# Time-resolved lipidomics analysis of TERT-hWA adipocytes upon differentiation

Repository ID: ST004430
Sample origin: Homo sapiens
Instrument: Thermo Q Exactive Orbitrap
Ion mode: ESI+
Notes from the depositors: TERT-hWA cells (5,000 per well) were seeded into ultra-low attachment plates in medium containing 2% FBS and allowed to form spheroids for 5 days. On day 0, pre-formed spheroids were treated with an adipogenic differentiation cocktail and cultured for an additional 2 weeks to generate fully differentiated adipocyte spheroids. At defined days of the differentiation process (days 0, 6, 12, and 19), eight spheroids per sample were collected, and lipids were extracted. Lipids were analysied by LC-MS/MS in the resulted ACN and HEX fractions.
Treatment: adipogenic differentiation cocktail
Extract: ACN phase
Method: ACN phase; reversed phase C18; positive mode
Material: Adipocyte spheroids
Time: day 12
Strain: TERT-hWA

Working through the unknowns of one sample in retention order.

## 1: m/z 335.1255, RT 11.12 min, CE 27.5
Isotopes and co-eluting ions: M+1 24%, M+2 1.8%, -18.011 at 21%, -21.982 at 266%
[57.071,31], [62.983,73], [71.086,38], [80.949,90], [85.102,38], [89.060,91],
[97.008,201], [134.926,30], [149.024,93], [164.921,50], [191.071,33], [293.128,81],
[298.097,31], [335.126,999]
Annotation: Ion formula C19H20NaO4+; adduct and structure open. This ion alone may not settle the call.

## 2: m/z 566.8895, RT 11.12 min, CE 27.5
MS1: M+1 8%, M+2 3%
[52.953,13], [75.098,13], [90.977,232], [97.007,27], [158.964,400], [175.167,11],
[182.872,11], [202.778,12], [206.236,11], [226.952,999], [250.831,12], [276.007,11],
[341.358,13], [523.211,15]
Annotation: Likely inorganic or metal-containing ion.

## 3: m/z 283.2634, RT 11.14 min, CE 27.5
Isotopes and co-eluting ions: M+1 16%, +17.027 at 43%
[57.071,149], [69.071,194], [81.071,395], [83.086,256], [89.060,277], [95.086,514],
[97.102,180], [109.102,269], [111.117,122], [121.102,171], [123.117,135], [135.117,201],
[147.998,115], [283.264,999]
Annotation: C18H35O2+; most likely C18H34O2 as [M+H]+. No structure assigned.

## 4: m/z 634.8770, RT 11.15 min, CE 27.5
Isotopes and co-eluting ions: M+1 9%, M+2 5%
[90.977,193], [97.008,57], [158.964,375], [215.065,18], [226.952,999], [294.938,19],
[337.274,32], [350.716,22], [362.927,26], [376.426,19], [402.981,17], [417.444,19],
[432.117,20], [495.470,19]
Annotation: Likely inorganic or metal-containing ion.

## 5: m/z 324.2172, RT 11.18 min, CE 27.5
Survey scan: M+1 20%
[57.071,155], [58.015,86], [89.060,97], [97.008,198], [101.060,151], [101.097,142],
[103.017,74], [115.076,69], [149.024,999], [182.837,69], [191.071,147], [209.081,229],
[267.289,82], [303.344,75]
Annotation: Main product ions: 209.081 C11H13O4+, 149.024 C8H5O3+. C18H30NO4+; most likely C18H26O4 as [M+NH4]+. No structure assigned. Likely class: Benzene and substituted derivatives.
Ranked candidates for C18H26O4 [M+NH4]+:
2-O-heptyl 1-O-propyl benzene-1,2-dicarboxylate, CCCCCCCOC(=O)c1ccccc1C(=O)OCCC, p=0.16
CCCOC(=O)c1ccccc1C(=O)OC(C(C)C)C(C)C, p=0.06
4-O-heptyl 1-O-propyl benzene-1,4-dicarboxylate, CCCCCCCOC(=O)c1ccc(C(=O)OCCC)cc1, p=0.05
3-O-heptyl 1-O-propyl benzene-1,3-dicarboxylate, CCCCCCCOC(=O)c1cccc(C(=O)OCCC)c1, p=0.03
something else, p=0.70

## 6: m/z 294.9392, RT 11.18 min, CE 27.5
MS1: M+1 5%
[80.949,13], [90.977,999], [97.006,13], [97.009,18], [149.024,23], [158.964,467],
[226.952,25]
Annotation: Likely inorganic or metal-containing ion.

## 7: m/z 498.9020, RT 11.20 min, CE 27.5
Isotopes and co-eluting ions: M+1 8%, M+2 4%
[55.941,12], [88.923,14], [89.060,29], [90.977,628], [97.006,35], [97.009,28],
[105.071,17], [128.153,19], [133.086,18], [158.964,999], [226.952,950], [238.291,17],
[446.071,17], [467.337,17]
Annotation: Likely salt cluster ion: C7H3O10F6Na6+.

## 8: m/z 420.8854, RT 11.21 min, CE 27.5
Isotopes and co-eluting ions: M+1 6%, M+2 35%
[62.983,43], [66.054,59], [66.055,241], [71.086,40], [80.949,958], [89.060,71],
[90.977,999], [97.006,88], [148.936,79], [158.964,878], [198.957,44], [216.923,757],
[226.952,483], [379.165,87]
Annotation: Likely inorganic or metal-containing ion.

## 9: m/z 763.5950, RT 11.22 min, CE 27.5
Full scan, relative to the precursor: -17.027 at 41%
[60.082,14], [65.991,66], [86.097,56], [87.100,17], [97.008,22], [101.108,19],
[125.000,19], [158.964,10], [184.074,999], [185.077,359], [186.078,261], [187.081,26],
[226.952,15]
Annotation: Ion formula probably C41H84N2O8P+.

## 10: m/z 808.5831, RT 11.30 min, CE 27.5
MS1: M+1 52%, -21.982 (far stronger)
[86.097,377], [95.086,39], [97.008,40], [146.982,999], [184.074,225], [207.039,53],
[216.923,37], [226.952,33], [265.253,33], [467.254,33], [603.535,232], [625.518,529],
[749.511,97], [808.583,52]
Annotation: C44H84NNaO8P+; most likely C44H84NO8P as [M+Na]+. No structure assigned. Likely class: Glycerophospholipids.

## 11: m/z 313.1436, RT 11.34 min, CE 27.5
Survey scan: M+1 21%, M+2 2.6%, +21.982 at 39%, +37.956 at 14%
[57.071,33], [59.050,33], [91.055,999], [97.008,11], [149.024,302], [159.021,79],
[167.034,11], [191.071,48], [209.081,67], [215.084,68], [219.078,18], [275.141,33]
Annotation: [M+H]+ of C19H20O4; probably Benzyl butyl phthalate, CCCCOC(=O)c1ccccc1C(=O)OCc1ccccc1 or a near isomer. Likely class: Benzene and substituted derivatives.
Ranked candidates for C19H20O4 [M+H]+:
Benzyl butyl phthalate, CCCCOC(=O)c1ccccc1C(=O)OCc1ccccc1, p=0.83
something else, p=0.17

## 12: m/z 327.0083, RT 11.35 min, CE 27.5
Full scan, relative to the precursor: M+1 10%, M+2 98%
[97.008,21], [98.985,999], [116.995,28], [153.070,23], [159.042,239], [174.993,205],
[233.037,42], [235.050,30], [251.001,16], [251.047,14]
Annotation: Ion formula probably C9H19Cl3O4P+.

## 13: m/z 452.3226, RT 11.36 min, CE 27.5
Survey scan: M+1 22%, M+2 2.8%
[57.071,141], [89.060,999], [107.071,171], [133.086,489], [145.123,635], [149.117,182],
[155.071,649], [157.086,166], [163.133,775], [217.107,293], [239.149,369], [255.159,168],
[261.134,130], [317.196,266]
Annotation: Likely Bis[2-(2-butoxyethoxy)ethyl] hexandioate, CCCCOCCOCCOC(=O)CCCCC(=O)OCCOCCOCCCC (C22H42O8, [M+NH4]+).
Ranked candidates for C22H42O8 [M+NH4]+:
Bis[2-(2-butoxyethoxy)ethyl] hexandioate, CCCCOCCOCCOC(=O)CCCCC(=O)OCCOCCOCCCC, p=0.72
something else, p=0.28

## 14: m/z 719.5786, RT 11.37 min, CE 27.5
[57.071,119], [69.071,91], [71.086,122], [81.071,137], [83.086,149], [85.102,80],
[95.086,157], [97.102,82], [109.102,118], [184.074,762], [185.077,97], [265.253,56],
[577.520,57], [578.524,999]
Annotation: Ion formula C40H81NO7P+; adduct and structure open. Likely class: Glycerophospholipids. What was isolated is the M+1 isotope of that ion. The spectrum may be mixed.

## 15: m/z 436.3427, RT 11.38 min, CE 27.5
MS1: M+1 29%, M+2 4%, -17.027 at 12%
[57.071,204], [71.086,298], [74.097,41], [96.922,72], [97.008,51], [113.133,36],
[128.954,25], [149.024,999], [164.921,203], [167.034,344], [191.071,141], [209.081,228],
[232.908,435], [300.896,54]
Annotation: [M+NH4]+ of C26H42O4; a weak lead is Diisononyl phthalate, CC(C)CCCCCCOC(=O)c1ccccc1C(=O)OCCCCCCC(C)C or something close to it. Likely class: Benzene and substituted derivatives.
Ranked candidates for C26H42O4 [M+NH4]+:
Diisononyl phthalate, CC(C)CCCCCCOC(=O)c1ccccc1C(=O)OCCCCCCC(C)C, p=0.27
3-O-pentadecyl 1-O-propyl benzene-1,3-dicarboxylate, CCCCCCCCCCCCCCCOC(=O)c1cccc(C(=O)OCCC)c1, p=0.03
Dinonyl phthalate, CCCCCCCCCOC(=O)c1ccccc1C(=O)OCCCCCCCCC, p=0.03
Octyl decyl phthalate, CCCCCCCCCCOC(=O)c1ccccc1C(=O)OCCCCCCCC, p=0.03
something else, p=0.64

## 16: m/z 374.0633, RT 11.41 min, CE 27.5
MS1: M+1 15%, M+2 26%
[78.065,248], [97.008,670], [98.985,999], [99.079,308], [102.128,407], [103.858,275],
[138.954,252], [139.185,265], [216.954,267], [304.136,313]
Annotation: Likely inorganic or metal-containing ion. This scan alone may not settle the call.

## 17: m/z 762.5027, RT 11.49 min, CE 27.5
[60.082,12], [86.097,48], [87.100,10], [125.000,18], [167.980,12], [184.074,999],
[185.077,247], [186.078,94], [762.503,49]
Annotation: Ion formula probably C41H74NNaO8P+. Likely class: Glycerophospholipids. The spectrum may be mixed.

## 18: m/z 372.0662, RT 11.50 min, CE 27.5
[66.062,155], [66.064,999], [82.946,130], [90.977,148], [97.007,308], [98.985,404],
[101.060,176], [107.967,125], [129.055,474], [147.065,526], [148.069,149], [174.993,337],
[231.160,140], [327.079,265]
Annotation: Fragments with one fitting formula: 147.065 C6H11O4+, 129.055 C6H9O3+, 101.060 C5H9O2+. The spectrum may be mixed.

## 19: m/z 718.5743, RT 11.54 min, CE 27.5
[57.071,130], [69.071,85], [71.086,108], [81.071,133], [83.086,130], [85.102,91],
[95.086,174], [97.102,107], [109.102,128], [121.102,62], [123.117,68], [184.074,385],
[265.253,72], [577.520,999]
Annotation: Ion formula probably C40H81NO7P+. Likely class: Glycerophospholipids. This scan alone may not settle the call. The spectrum may be mixed.

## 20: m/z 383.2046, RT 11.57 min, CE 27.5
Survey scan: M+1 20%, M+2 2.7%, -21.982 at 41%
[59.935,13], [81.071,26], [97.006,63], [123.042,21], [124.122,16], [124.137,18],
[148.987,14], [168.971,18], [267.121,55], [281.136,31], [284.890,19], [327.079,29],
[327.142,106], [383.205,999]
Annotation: Precursor loses C4H8 to 327.142. Likely Tributyl citrate, CCCCOC(=O)CC(O)(CC(=O)OCCCC)C(=O)OCCCC (C18H32O7, [M+Na]+). Likely class: Carboxylic acids and derivatives. This scan alone may not settle the call.
Ranked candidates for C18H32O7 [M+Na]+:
Tributyl citrate, CCCCOC(=O)CC(O)(CC(=O)OCCCC)C(=O)OCCCC, p=0.81
tris(2-methylpropyl) 2-hydroxypropane-1,2,3-tricarboxylate, CC(C)COC(=O)CC(O)(CC(=O)OCC(C)C)C(=O)OCC(C)C, p=0.04
something else, p=0.15

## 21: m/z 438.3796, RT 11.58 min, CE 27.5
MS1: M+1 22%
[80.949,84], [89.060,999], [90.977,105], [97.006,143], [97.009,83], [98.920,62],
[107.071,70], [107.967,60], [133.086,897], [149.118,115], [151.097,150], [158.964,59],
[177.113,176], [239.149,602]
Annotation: C23H52NO6+; most likely C23H48O6 as [M+NH4]+. No structure assigned. Likely class: Organooxygen compounds.
Ranked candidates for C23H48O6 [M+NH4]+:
2-[2-[2-[2-(2-tridecoxyethoxy)ethoxy]ethoxy]ethoxy]ethanol, CCCCCCCCCCCCCOCCOCCOCCOCCOCCO, p=0.13
CCCCCCCCCCCC(C)OCCOCCOCCOCCOCCO (in silico), p=0.08
CCCCCCCC(CCCCC)OCCOCCOCCOCCOCCO, p=0.03
something else, p=0.76

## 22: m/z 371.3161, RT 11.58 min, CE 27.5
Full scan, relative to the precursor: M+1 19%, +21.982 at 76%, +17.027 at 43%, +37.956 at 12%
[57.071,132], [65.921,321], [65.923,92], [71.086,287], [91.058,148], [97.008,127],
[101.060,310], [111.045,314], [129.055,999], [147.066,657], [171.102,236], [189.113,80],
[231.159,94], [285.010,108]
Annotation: Tentatively Di(2-ethylhexyl) adipate, CCCCC(CC)COC(=O)CCCCC(=O)OCC(CC)CCCC (C22H42O4, [M+H]+). Likely class: Fatty Acyls.
Ranked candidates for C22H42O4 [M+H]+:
Di(2-ethylhexyl) adipate, CCCCC(CC)COC(=O)CCCCC(=O)OCC(CC)CCCC, p=0.65
Dioctyl adipate, CCCCCCCCOC(=O)CCCCC(=O)OCCCCCCCC, p=0.08
something else, p=0.27

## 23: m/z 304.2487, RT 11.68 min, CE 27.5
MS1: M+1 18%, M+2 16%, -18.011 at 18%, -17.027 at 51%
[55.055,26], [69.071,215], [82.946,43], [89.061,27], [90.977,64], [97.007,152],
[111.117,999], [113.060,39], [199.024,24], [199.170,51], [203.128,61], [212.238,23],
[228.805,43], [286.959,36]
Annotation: Likely 2,2,4-Trimethyl-1,3-pentadienol diisobutyrate, CC(C)C(=O)OCC(C)(C)C(OC(=O)C(C)C)C(C)C (C16H30O4, [M+NH4]+). Likely class: Carboxylic acids and derivatives.
Ranked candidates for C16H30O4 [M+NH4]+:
2,2,4-Trimethyl-1,3-pentadienol diisobutyrate, CC(C)C(=O)OCC(C)(C)C(OC(=O)C(C)C)C(C)C, p=0.86
(3-butanoyloxy-2,2,4-trimethylpentyl) butanoate, CCCC(=O)OCC(C)(C)C(OC(=O)CCC)C(C)C, p=0.04
something else, p=0.10

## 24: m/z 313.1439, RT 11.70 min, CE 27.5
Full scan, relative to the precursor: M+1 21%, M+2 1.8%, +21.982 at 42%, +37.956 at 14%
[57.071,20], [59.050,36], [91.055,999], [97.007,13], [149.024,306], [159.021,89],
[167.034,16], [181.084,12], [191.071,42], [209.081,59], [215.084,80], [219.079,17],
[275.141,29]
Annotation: [M+H]+ of C19H20O4; probably Benzyl butyl phthalate, CCCCOC(=O)c1ccccc1C(=O)OCc1ccccc1 or a near isomer. Likely class: Benzene and substituted derivatives.
Ranked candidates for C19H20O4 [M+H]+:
Benzyl butyl phthalate, CCCCOC(=O)c1ccccc1C(=O)OCc1ccccc1, p=0.83
something else, p=0.17

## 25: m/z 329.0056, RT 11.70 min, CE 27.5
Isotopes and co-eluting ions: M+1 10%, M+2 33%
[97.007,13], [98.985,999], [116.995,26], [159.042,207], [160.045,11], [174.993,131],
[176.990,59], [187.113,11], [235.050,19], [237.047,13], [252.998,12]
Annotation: Ion formula probably C9H19Cl3O4P+. What was isolated is the M+2 isotope of that ion.

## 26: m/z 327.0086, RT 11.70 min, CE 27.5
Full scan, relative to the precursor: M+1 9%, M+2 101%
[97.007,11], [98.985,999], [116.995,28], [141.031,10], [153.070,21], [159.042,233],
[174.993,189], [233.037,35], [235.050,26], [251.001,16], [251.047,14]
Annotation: Ion formula probably C9H19Cl3O4P+.

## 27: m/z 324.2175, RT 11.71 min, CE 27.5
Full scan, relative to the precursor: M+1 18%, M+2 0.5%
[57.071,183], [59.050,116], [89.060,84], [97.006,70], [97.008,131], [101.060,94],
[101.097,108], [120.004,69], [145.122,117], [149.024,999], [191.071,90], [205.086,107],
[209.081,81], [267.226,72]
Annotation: Fragment formulas: 149.024 C8H5O3+, 145.122 C8H17O2+, 57.071 C4H9+. C18H30NO4+; most likely C18H26O4 as [M+NH4]+. No structure assigned. Likely class: Benzene and substituted derivatives.
Ranked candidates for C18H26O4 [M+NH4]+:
2-O-heptyl 1-O-propyl benzene-1,2-dicarboxylate, CCCCCCCOC(=O)c1ccccc1C(=O)OCCC, p=0.11
2-O-heptan-2-yl 1-O-propyl benzene-1,2-dicarboxylate, CCCCCC(C)OC(=O)c1ccccc1C(=O)OCCC, p=0.06
CCCOC(=O)c1ccccc1C(=O)OC(C(C)C)C(C)C, p=0.04
2-O-heptan-3-yl 1-O-propyl benzene-1,2-dicarboxylate, CCCCC(CC)OC(=O)c1ccccc1C(=O)OCCC, p=0.04
CCCOC(=O)c1ccccc1C(=O)OC(C)CCC(C)C, p=0.03
something else, p=0.72

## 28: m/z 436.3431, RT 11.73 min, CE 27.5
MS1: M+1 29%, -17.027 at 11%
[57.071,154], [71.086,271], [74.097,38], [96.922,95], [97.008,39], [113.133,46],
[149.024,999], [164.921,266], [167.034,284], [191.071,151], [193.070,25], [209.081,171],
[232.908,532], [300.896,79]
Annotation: Fragments: 209.081 C11H13O4+, 167.034 C8H7O4+, 149.024 C8H5O3+, 71.086 C5H11+. [M+NH4]+ of C26H42O4; a weak lead is Diisononyl phthalate, CC(C)CCCCCCOC(=O)c1ccccc1C(=O)OCCCCCCC(C)C or something close to it. Likely class: Benzene and substituted derivatives.
Ranked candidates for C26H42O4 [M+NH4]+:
Diisononyl phthalate, CC(C)CCCCCCOC(=O)c1ccccc1C(=O)OCCCCCCC(C)C, p=0.27
3-O-pentadecyl 1-O-propyl benzene-1,3-dicarboxylate, CCCCCCCCCCCCCCCOC(=O)c1cccc(C(=O)OCCC)c1, p=0.03
Dinonyl phthalate, CCCCCCCCCOC(=O)c1ccccc1C(=O)OCCCCCCCCC, p=0.03
Octyl decyl phthalate, CCCCCCCCCCOC(=O)c1ccccc1C(=O)OCCCCCCCC, p=0.03
something else, p=0.64

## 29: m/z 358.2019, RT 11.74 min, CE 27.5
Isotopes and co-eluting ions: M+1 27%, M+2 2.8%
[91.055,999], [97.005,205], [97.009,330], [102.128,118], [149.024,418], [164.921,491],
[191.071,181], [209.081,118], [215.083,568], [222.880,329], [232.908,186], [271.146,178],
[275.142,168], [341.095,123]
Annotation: Ion formula probably C21H28NO4+. This scan alone may not settle the call.
